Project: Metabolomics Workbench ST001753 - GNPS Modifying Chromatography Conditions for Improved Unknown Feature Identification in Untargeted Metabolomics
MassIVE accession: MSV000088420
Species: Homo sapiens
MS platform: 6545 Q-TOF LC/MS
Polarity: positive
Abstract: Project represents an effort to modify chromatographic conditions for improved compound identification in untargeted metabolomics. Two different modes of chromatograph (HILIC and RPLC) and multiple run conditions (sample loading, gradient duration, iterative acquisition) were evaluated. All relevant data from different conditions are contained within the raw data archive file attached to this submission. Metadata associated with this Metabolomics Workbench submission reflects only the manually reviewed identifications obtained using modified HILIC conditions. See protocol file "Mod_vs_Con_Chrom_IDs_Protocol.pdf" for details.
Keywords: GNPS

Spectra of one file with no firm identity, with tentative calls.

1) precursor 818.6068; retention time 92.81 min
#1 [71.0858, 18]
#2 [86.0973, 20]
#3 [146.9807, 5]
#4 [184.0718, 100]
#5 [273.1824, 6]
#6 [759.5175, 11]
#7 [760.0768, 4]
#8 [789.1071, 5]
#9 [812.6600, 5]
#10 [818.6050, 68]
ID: Likely formula C48H84NO7P ([M+H]+, ion C48H85NO7P+). Class: Glycerophospholipids. Confidence 0.81.
Annotated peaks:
- m/z 71.0858 C5H11+
- m/z 86.0973 C5H12N+
- m/z 184.0718 C5H15NO4P+
- m/z 818.6050 C48H85NO7P+ (precursor)

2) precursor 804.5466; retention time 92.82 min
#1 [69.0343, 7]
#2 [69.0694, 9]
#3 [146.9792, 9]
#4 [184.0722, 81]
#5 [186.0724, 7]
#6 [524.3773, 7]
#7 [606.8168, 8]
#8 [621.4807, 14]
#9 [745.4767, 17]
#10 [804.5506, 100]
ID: Fragments with one fitting formula: 69.0694 C5H9+, 69.0343 C4H5O+. No formula scored well. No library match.

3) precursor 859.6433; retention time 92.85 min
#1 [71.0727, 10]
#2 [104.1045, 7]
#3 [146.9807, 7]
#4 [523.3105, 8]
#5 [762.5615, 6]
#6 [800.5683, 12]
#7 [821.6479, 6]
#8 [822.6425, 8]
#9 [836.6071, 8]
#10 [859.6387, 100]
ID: Precursor loses C3H9N to 800.5683. No formula scored well. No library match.

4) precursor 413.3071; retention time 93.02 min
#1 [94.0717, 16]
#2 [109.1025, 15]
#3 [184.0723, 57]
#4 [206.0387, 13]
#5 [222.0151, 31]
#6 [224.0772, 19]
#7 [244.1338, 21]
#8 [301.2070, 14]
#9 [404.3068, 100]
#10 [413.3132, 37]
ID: No formula scored well. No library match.

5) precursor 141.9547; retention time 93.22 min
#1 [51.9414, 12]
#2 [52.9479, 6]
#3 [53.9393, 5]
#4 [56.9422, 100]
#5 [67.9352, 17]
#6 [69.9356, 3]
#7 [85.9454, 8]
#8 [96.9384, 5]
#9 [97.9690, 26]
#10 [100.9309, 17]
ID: Reads as inorganic or metal-containing ion. Confidence 0.80.

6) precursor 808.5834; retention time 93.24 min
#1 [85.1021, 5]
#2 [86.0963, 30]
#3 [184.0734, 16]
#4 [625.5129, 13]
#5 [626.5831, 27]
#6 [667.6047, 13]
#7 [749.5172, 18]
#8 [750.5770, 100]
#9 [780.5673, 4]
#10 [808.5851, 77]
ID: Tentatively the lipid PC 36:2 (C44H84NO8P, [M+Na]+). Confidence 0.57.
Annotated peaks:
- m/z 85.1021 C6H13+
- m/z 86.0963 C5H12N+
- m/z 808.5851 C44H84NNaO8P+ (precursor)

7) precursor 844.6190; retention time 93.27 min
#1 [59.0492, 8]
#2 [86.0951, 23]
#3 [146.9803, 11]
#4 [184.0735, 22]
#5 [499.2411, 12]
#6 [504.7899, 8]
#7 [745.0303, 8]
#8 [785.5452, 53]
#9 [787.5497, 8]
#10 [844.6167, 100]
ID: Best ion formula, uncertain: C48H88NNaO7P+. Class: Glycerophospholipids. Confidence 0.57.
Annotated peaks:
- m/z 59.0492 C3H7O+
- m/z 785.5452 C45H79NaO7P+
- m/z 844.6167 C48H88NNaO7P+ (precursor)

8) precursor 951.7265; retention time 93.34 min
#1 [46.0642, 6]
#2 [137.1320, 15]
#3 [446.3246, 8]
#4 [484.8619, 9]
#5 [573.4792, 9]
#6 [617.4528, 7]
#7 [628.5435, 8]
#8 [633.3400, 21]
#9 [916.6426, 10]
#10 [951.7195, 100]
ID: Fragments with one fitting formula: 137.1320 C10H17+, 46.0642 C2H8N+. No formula scored well. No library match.

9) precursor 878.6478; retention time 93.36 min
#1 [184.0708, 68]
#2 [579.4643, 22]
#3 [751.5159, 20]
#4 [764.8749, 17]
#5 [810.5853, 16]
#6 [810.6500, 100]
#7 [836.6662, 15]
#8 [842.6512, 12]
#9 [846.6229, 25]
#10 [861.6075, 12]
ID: Precursor loses CH4O to 846.6229, C5H8 to 810.5853. No formula scored well. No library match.

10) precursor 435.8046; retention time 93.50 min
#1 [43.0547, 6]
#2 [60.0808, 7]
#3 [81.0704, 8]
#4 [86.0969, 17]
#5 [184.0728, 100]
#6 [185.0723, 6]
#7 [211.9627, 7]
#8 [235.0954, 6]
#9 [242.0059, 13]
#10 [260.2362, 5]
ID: Fragments with one fitting formula: 86.0969 C5H12N+, 81.0704 C6H9+, 60.0808 C3H10N+, 43.0547 C3H7+. No formula scored well. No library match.

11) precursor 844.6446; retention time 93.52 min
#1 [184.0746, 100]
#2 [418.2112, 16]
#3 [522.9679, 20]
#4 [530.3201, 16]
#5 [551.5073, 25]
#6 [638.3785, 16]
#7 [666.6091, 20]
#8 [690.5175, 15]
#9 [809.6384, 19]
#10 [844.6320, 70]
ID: Likely the lipid PS 41:0 (C47H92NO10P, [M+H-H2O]+). Confidence 0.74.
Annotated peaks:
- m/z 184.0746 C12H10NO+
- m/z 530.3201 C27H49NO7P+
- m/z 844.6320 C47H91NO9P+ (precursor)

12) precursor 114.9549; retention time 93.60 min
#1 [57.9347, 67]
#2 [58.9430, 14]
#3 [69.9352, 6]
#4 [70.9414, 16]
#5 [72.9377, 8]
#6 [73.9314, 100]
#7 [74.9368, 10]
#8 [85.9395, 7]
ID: Reads as inorganic or metal-containing ion. Confidence 0.80.

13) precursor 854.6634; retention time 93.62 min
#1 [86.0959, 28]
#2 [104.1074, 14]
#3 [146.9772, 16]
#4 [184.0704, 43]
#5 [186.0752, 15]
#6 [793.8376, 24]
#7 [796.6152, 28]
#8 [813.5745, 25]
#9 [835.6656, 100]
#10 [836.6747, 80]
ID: Best ion formula, uncertain: C49H93NO8P+.

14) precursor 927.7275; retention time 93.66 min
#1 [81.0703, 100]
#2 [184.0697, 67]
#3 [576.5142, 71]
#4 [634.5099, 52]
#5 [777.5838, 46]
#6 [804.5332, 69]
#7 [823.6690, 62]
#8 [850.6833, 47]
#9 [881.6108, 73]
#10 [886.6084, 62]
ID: Fragments with one fitting formula: 81.0703 C6H9+. No formula scored well. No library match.

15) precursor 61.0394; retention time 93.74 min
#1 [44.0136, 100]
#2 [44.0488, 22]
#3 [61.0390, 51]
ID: [M+H]+ of CH4N2O, probably Urea, NC(N)=O. Class: Organic carbonic acids and derivatives. Confidence 0.78.
Possible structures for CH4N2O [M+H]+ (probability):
- Urea, NC(N)=O (0.78)
- something else (0.22)
Annotated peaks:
- m/z 44.0136 CH2NO+
- m/z 61.0390 CH5N2O+ (precursor)

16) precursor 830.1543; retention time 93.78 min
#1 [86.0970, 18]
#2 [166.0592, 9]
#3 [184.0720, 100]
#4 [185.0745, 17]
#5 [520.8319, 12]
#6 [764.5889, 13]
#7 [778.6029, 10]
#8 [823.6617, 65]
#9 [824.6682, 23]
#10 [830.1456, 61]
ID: Fragments with one fitting formula: 86.0970 C5H12N+. No formula scored well. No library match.

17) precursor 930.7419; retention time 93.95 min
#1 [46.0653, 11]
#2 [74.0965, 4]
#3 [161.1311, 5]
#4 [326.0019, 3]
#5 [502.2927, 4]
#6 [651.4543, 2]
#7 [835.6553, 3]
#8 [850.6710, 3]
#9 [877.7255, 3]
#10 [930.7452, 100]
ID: Fragments with one fitting formula: 74.0965 C4H12N+, 46.0653 C2H8N+. No formula scored well. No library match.

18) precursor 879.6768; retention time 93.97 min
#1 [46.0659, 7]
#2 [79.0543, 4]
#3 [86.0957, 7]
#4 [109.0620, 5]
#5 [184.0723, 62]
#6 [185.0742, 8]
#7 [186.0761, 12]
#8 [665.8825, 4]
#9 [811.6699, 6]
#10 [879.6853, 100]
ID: Fragments with one fitting formula: 86.0957 C5H12N+, 79.0543 C6H7+, 46.0659 C2H8N+. No formula scored well. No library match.

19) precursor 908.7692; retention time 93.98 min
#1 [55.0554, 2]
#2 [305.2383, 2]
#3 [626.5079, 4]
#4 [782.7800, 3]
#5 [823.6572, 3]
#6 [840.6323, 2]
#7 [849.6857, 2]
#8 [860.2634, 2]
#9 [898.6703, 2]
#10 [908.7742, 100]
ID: Best ion formula, uncertain: C58H102NO6+.

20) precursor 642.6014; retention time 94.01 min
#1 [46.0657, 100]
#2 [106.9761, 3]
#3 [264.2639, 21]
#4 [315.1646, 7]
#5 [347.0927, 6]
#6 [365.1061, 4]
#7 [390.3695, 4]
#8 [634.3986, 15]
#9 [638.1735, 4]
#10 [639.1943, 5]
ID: Fragments with one fitting formula: 46.0657 C2H8N+. Tentative formulas, best first: C39H80NO5+ 0.27. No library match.

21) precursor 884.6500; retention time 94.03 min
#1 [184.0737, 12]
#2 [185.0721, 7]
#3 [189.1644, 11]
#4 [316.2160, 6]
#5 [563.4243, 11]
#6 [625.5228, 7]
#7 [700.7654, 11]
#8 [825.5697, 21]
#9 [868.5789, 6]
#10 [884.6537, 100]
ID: No formula scored well. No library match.

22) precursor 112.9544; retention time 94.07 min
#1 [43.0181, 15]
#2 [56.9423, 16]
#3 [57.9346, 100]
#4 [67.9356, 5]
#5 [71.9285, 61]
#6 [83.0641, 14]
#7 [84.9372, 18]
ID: Reads as inorganic or metal-containing ion. Confidence 0.80.

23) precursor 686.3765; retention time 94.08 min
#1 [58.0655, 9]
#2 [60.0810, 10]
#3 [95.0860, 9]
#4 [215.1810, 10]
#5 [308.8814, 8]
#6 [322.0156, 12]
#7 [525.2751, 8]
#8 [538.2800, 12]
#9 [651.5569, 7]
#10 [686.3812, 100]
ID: Fragments with one fitting formula: 95.0860 C7H11+, 60.0810 C3H10N+, 58.0655 C3H8N+. No formula scored well. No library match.

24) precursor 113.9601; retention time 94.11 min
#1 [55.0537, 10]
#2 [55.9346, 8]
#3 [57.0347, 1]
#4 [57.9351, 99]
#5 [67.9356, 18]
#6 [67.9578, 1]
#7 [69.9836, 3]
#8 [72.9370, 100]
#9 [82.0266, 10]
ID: Reads as inorganic or metal-containing ion. Confidence 0.80.

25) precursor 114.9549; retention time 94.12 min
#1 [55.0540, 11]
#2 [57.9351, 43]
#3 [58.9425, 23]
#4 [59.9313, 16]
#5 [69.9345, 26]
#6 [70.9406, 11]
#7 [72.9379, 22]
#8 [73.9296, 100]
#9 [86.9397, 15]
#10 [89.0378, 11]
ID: Reads as inorganic or metal-containing ion. Confidence 0.80.

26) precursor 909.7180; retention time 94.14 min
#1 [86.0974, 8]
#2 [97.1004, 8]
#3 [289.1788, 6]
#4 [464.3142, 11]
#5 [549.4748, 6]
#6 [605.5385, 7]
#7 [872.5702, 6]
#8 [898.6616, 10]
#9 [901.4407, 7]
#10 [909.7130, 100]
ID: Fragments with one fitting formula: 97.1004 C7H13+, 86.0974 C5H12N+. Possible markers: 86.0974 (leucine or isoleucine immonium). No formula scored well. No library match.

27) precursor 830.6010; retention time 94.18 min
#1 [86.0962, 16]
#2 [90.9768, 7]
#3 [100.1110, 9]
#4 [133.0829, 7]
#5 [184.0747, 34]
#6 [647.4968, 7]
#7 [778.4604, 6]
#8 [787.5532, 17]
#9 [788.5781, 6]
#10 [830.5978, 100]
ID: Fragments with one fitting formula: 100.1110 C6H14N+, 86.0962 C5H12N+. No formula scored well. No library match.

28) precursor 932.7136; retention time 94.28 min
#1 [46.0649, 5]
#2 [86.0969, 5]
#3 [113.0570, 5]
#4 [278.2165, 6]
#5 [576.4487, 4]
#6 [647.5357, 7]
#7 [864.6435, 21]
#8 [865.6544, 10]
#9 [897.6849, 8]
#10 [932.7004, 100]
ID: Fragments with one fitting formula: 86.0969 C5H12N+, 46.0649 C2H8N+. Possible markers: 86.0969 (leucine or isoleucine immonium). No formula scored well. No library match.

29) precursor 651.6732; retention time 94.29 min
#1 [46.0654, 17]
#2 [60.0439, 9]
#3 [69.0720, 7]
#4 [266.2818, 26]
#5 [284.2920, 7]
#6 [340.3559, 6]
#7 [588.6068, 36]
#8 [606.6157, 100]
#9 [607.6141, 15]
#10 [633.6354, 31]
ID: Precursor loses C2H7N to 606.6157. Fragments with one fitting formula: 60.0439 C2H6NO+, 46.0654 C2H8N+. No formula scored well. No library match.

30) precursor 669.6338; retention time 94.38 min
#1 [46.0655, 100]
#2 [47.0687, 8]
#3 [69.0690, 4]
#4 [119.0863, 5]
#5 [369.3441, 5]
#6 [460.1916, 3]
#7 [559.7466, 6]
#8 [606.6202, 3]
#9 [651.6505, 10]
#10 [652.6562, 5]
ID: Fragments with one fitting formula: 119.0863 C9H11+, 46.0655 C2H8N+. Tentative formulas, best first: C44H81N2O2+ 0.10. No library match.

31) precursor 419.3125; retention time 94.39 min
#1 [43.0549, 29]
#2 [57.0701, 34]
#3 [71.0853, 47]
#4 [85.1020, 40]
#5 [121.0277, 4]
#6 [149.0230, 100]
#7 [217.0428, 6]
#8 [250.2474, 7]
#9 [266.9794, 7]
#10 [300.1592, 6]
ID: Best ion formula, uncertain: C26H43O4+. This spectrum alone may not be enough to confirm it. Confidence 0.58.
Annotated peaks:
- m/z 43.0549 C3H7+
- m/z 57.0701 C4H9+
- m/z 71.0853 C5H11+
- m/z 85.1020 C6H13+
- m/z 121.0277 C7H5O2+
- m/z 149.0230 C8H5O3+

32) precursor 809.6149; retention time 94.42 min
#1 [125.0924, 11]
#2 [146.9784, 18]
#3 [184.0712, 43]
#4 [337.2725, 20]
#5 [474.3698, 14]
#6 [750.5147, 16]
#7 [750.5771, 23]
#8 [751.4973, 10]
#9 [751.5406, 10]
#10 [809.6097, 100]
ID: No formula scored well. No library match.

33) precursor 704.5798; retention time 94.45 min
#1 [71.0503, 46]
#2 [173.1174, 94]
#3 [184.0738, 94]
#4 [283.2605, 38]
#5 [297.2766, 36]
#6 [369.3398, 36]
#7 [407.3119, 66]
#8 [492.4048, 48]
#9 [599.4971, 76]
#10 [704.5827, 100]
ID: No formula scored well. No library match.

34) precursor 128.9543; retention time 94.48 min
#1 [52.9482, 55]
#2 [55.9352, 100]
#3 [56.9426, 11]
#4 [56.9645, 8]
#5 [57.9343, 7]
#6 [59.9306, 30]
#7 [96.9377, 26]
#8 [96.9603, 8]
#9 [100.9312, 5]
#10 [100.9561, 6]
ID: Reads as inorganic or metal-containing ion. Confidence 0.80.
